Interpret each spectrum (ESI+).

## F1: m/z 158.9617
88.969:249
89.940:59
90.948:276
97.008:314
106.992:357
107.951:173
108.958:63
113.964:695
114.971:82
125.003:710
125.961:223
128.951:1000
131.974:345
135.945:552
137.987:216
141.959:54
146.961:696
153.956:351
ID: Reads as inorganic or metal-containing ion. (p = 0.80). Observed at 2.7 min.

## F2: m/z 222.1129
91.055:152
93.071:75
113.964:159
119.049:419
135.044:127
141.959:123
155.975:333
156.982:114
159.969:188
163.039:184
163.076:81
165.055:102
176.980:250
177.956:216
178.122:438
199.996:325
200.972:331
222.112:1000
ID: Composition C12H16NO3+; not identified further. Observed at 2.6 min.

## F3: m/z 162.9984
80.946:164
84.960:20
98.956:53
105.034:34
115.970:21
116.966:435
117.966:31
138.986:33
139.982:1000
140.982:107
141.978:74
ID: Reads as inorganic or metal-containing ion. (p = 0.80). Observed at 2.7 min.

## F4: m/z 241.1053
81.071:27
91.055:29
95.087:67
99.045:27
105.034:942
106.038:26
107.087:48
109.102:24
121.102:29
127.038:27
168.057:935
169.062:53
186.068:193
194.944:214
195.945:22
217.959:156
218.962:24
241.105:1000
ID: Candidate ion formulas, none certain: C12H17O5+ (60% of fragment height). Observed at 2.8 min.

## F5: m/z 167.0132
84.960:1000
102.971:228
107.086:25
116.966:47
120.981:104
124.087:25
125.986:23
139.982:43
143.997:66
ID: Reads as inorganic or metal-containing ion. (p = 0.80). Observed at 2.8 min.

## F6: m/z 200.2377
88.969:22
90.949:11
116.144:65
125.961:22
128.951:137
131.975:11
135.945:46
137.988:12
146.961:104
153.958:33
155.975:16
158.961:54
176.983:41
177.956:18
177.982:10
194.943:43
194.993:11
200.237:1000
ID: Reads as inorganic or metal-containing ion. (p = 0.80). Observed at 2.6 min.

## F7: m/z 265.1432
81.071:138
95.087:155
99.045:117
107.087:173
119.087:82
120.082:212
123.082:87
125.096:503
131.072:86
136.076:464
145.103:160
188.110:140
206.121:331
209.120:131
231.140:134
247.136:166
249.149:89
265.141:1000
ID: By mass alone: 123.082 C8H11O+, 120.082 C8H10N+, 119.087 C9H11+, 99.045 C5H7O2+, 81.071 C6H9+. Commonly read as 120.082 (phenylalanine immonium), though other structures fit. Observed at 2.8 min.

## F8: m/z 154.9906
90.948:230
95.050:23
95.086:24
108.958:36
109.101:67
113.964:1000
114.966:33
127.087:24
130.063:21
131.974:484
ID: Reads as iron adduct ion (FeC4H7N2O+). (p = 0.92). Observed at 2.6 min.

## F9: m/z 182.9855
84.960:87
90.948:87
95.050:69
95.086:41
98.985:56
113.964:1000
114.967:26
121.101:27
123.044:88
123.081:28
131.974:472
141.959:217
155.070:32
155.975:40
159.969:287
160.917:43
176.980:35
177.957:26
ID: Reads as inorganic or metal-containing ion. (p = 0.80). Observed at 2.6 min.

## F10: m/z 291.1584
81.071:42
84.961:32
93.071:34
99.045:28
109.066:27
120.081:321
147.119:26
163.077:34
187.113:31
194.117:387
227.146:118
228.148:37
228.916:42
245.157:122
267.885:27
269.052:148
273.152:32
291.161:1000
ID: By mass alone: 120.081 C8H10N+, 109.066 C7H9O+, 99.045 C5H7O2+, 93.071 C7H9+, 81.071 C6H9+. Commonly read as 120.081 (phenylalanine immonium), though other structures fit. Observed at 2.8 min.

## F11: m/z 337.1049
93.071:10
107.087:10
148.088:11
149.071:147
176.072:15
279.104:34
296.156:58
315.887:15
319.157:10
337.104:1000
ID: Composition C15H22KO6+; not identified further. This ion alone may not settle the call. Observed at 2.6 min.

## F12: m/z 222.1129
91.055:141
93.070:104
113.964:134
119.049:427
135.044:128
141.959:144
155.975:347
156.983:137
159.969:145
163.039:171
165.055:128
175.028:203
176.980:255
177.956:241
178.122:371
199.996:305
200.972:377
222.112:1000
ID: Composition C12H16NO3+; not identified further. Observed at 2.7 min.

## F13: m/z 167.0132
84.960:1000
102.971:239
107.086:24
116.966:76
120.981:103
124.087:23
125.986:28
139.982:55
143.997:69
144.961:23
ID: Reads as inorganic or metal-containing ion. (p = 0.80). Observed at 2.6 min.

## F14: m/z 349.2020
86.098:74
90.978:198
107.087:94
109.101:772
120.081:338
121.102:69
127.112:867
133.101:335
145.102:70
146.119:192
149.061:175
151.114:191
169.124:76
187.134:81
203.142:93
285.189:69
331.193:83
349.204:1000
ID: By mass alone: 169.124 C10H17O2+, 145.102 C11H13+, 120.081 C8H10N+, 109.101 C8H13+, 107.087 C8H11+, 86.098 C5H12N+. Commonly read as 120.081 (phenylalanine immonium), though other structures fit. Observed at 2.8 min.

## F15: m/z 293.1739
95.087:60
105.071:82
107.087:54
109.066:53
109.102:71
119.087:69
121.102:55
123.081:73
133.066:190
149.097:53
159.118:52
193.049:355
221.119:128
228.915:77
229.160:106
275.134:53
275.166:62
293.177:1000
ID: Ion C17H25O4+, likely [M+H]+ of C17H24O4; structure open. (p = 0.82). Observed at 2.7 min.
Peak assignments: 95.087: C7H11+; 109.102: C8H13+; 119.087: C9H11+; 123.081: C8H11O+; 149.097: C10H13O+; 193.049: C10H9O4+; 229.160: C16H21O+ loss of CH2O2 + H2O; 275.166: C17H23O3+ loss of H2O; 293.177: C17H25O4+ (precursor)

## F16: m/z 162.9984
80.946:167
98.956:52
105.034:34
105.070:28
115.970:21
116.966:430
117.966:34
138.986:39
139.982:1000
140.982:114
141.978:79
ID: Reads as inorganic or metal-containing ion. (p = 0.80). Observed at 2.6 min.

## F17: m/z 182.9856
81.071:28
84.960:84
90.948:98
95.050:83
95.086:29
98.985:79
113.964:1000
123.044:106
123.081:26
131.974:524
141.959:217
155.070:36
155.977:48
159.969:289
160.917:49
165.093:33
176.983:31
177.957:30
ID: Reads as inorganic or metal-containing ion. (p = 0.80). Observed at 2.7 min.

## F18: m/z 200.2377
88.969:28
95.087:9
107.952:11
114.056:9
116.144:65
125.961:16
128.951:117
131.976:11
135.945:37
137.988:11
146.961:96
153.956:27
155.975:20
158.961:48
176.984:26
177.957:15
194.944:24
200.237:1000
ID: Reads as inorganic or metal-containing ion. (p = 0.80). Observed at 2.7 min.

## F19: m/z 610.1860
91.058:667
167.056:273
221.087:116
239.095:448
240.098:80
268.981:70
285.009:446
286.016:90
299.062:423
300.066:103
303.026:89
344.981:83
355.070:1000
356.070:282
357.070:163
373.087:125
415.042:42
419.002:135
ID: Reads as siloxane background ion. (p = 0.95). Observed at 2.8 min.

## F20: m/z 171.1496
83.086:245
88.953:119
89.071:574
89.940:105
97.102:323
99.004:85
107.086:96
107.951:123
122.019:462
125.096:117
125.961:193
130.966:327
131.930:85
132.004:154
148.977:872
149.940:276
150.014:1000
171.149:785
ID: Tentative composition C9H19N2O+. This spectrum alone may not be enough to confirm it. Much of the strong signal is not assigned to this ion. Observed at 2.8 min.

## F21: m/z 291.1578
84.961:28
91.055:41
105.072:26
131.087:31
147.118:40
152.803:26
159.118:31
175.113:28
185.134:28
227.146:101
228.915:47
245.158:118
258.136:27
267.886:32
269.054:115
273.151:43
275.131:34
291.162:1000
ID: Tentative composition C17H23O4+. A better scan would help confirm this. Observed at 2.7 min.

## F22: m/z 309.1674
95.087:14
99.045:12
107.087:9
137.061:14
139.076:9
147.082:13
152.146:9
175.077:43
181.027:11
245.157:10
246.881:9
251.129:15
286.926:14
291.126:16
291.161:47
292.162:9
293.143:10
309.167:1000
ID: By mass alone: 99.045 C5H7O2+, 95.087 C7H11+. Observed at 2.6 min.

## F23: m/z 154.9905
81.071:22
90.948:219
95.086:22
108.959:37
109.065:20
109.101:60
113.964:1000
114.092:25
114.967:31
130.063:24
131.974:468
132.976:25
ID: Reads as iron adduct ion (FeC4H7N2O+). (p = 0.92). Observed at 2.8 min.

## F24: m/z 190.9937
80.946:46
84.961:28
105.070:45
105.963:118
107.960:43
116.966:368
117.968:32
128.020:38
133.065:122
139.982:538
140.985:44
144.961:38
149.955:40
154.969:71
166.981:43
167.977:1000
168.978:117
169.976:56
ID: Reads as inorganic or metal-containing ion. (p = 0.80). Observed at 2.7 min.

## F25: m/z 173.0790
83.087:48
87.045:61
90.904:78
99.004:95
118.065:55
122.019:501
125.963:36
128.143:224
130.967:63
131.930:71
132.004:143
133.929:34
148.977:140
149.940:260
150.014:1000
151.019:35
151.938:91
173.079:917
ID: Tentative composition C6H14NaO4+. This spectrum alone may not be enough to confirm it. Much of the strong signal is not assigned to this ion. Observed at 2.6 min.

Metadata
Study organism: Homo sapiens
Acquired on: Q Exactive
Preparation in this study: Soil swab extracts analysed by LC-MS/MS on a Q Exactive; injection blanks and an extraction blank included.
Sample: setting: pine forest; time: 0 days since placement; health: pre rupture; material: soil beneath corpse left hip; treatment: corpse decomposition
Data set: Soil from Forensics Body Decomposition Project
